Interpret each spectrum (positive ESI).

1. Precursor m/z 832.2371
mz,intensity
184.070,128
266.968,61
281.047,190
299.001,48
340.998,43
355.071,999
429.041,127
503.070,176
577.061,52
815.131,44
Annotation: Likely siloxane background ion. This scan alone may not settle the call. Retention time: 3964 s.

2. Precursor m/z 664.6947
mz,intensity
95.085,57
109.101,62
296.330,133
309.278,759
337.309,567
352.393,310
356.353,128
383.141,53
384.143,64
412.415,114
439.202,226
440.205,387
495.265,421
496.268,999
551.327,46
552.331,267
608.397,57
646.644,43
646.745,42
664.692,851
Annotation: Small ions: 109.101 C8H13+, 95.085 C7H11+. Formula: undetermined. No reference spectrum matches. Retention time: 3967 s.

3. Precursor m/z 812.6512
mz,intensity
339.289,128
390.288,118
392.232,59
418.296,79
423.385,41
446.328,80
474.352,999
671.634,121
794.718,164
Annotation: Composition C47H91NO7P+; not identified further. This scan alone may not settle the call. Retention time: 3941 s.

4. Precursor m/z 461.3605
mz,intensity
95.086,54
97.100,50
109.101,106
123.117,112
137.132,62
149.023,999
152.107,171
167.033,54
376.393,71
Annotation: C29H49O4+; most likely C29H48O4 as [M+H]+. No structure assigned. Likely class: Benzene and substituted derivatives. Retention time: 3952 s.
Structure candidates for C29H48O4 [M+H]+, most likely first: 1-O-decyl 2-O-undecyl benzene-1,2-dicarboxylate, CCCCCCCCCCCOC(=O)c1ccccc1C(=O)OCCCCCCCCCC 0.19 | 2-henicosoxycarbonylbenzoic acid, CCCCCCCCCCCCCCCCCCCCCOC(=O)c1ccccc1C(=O)O 0.07 | 1-O-decyl 2-O-(9-methyldecyl) benzene-1,2-dicarboxylate, CCCCCCCCCCOC(=O)c1ccccc1C(=O)OCCCCCCCCC(C)C 0.03 | something else 0.71
Peak formulas, by exact mass: 95.086: C7H11+ | 97.100: C7H13+ | 109.101: C8H13+ | 123.117: C9H15+ | 137.132: C10H17+ | 149.023: C8H5O3+ | 167.033: C8H7O4+

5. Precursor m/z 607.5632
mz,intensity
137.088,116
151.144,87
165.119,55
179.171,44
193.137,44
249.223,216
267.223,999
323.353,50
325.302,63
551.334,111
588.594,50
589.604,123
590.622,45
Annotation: Composition C39H75O4+; not identified further. This scan alone may not settle the call. Retention time: 3966 s.

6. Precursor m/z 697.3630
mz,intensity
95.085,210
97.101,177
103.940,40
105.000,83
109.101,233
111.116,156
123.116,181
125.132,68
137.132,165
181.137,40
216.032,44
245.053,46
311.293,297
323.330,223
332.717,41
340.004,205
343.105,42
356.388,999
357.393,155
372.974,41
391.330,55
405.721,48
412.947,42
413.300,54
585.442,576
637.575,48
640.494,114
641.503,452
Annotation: Small ions: 137.132 C10H17+, 125.132 C9H17+, 123.116 C9H15+, 111.116 C8H15+, 109.101 C8H13+, 97.101 C7H13+, 95.085 C7H11+. Formula: undetermined. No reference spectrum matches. Retention time: 3943 s.

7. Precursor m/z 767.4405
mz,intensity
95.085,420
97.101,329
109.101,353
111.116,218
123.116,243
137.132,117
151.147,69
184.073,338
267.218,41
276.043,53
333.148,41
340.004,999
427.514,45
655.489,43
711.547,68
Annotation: Small ions: 137.132 C10H17+, 123.116 C9H15+, 111.116 C8H15+, 109.101 C8H13+, 97.101 C7H13+, 95.085 C7H11+. Formula: undetermined. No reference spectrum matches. Retention time: 3960 s.

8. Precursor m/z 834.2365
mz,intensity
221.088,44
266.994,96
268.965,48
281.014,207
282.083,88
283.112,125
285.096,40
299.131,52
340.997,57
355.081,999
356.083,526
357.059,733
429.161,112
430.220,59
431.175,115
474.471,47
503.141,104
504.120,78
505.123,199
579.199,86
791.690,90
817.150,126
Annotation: Likely siloxane background ion. This scan alone may not settle the call. Retention time: 3967 s.

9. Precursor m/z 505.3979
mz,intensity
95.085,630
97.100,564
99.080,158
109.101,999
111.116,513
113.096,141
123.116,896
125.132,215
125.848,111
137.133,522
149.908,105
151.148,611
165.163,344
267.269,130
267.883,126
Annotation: Small ions: 165.163 C12H21+, 151.148 C11H19+, 137.133 C10H17+, 125.132 C9H17+, 123.116 C9H15+, 113.096 C7H13O+, 111.116 C8H15+, 109.101 C8H13+, 99.080 C6H11O+, 97.100 C7H13+, 95.085 C7H11+. Formula: undetermined. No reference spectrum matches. Retention time: 3954 s.

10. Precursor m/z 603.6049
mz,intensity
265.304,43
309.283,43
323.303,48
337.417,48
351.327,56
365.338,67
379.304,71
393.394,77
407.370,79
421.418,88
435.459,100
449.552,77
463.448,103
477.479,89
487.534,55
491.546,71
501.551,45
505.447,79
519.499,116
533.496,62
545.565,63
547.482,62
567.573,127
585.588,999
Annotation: Ion formula probably C41H79O2+. This ion alone may not settle the call. Retention time: 3980 s.

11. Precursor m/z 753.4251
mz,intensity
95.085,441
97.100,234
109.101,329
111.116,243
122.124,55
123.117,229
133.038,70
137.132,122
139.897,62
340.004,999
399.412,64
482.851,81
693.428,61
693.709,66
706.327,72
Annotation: Small ions: 137.132 C10H17+, 123.117 C9H15+, 111.116 C8H15+, 109.101 C8H13+, 97.100 C7H13+, 95.085 C7H11+. Formula: undetermined. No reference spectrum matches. Retention time: 3959 s.

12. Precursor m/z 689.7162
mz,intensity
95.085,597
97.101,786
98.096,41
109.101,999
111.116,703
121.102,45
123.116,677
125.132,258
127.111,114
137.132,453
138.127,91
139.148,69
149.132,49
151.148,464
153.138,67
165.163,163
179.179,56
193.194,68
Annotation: Small ions: 165.163 C12H21+, 153.138 C9H17N2+, 151.148 C11H19+, 139.148 C10H19+, 138.127 C9H16N+, 137.132 C10H17+, 127.111 C8H15O+, 125.132 C9H17+, 123.116 C9H15+, 111.116 C8H15+, 109.101 C8H13+, 97.101 C7H13+, 95.085 C7H11+. Candidate ion formulas, none certain: C47H93O2+ 0.48. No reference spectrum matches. Retention time: 3974 s.

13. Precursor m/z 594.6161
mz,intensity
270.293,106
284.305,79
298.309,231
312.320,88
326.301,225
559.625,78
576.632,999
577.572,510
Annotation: Composition C39H80NO2+; not identified further. This scan alone may not settle the call. Retention time: 3948 s.

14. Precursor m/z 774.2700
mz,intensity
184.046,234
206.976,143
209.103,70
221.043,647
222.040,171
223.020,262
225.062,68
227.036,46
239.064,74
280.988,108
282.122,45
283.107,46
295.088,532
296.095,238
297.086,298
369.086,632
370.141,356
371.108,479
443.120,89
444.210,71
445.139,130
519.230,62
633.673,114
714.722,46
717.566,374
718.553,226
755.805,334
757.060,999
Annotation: Likely siloxane background ion. This scan alone may not settle the call. Retention time: 3977 s.

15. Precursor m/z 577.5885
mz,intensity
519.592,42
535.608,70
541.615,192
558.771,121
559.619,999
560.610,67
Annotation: Ion formula probably C39H77O2+. This scan alone may not settle the call. Retention time: 3938 s.

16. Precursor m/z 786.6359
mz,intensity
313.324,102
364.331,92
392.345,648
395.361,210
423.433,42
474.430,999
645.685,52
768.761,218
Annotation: Composition C45H89NO7P+; not identified further. This scan alone may not settle the call. Retention time: 3935 s.

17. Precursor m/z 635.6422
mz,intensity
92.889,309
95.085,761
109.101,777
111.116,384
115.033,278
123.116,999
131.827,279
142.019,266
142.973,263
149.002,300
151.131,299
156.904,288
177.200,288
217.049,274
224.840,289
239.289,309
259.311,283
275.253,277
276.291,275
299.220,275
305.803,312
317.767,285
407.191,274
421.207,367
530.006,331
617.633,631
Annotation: Ion formula probably C41H83N2O2+. This ion alone may not settle the call. Retention time: 3956 s.

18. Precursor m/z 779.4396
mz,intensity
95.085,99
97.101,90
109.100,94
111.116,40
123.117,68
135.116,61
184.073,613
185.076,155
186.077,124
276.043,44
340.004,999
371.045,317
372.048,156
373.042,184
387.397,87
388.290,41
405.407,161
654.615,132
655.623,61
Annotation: Small ions: 135.116 C10H15+, 123.117 C9H15+, 109.100 C8H13+, 97.101 C7H13+, 95.085 C7H11+. Formula: undetermined. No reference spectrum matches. Retention time: 3929 s.

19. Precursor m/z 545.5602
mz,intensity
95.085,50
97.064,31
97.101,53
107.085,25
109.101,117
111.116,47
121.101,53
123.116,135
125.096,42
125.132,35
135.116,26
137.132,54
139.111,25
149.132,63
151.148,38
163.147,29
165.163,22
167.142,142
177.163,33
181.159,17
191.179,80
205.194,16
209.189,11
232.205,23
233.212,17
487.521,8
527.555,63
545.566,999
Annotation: Small ions: 167.142 C11H19O+, 165.163 C12H21+, 163.147 C12H19+, 151.148 C11H19+, 149.132 C11H17+, 139.111 C9H15O+, 137.132 C10H17+, 135.116 C10H15+, 125.132 C9H17+, 125.096 C8H13O+, 123.116 C9H15+, 121.101 C9H13+, 111.116 C8H15+, 109.101 C8H13+, 107.085 C8H11+, 97.101 C7H13+, 97.064 C6H9O+, 95.085 C7H11+. Formula: undetermined. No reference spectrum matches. Retention time: 3921 s.

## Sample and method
Species: Homo sapiens
Instrument: LTQ Orbitrap Velos
Extract: MPLEx chloroform phase (lipids)
Method: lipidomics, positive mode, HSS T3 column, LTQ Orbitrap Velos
Time: 24 h
Treatment: icMERS-CoV infection
Material: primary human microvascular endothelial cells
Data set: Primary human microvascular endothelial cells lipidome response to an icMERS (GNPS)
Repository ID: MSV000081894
